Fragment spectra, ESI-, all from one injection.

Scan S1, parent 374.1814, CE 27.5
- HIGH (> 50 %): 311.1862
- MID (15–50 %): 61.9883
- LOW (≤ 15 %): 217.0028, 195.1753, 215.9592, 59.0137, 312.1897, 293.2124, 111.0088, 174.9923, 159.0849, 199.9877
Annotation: Tentative formulas, best first: C17H28NO8- 0.57. Assuming C17H28NO8-: fragments: 195.1753 C13H23O-, 111.0088 C5H3O3-, 59.0137 C2H3O2-.

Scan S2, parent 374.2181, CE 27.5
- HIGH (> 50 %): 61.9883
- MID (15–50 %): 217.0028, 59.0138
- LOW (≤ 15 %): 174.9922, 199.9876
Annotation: Low-mass fragments fit 59.0138 C2H3O2-. Tentative formulas, best first: C18H32NO7- 0.75.

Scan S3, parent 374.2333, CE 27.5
- HIGH (> 50 %): 289.2169 [C19H29O2- loss of C3H3NO2], 331.2270 [C21H31O3- loss of HNCO]
- MID (15–50 %): 331.2642, 293.1757 [C17H25O4- loss of C5H7N], 332.2633
- LOW (≤ 15 %): 333.2425, 332.2274, 333.2066 [C20H29O4- loss of C2H3N], 247.2061 [C17H27O-], 137.0608 [C8H9O2-], 137.0243 [C7H5O3-], 261.0271, 327.2385, 128.9011
Annotation: Ion C22H32NO4-, likely [M-H]- of C22H33NO4; structure open. (p = 0.72).
Possible structures for C22H33NO4 [M-H]- (probability): CC(=O)OC1CCC2C3CCC4CC(=O)C(C(N)=O)CC4(C)C3CCC12C, p=0.35 | something else, p=0.65

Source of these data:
Study organism: Ardisia japonica
Instrument: Q Exactive
Data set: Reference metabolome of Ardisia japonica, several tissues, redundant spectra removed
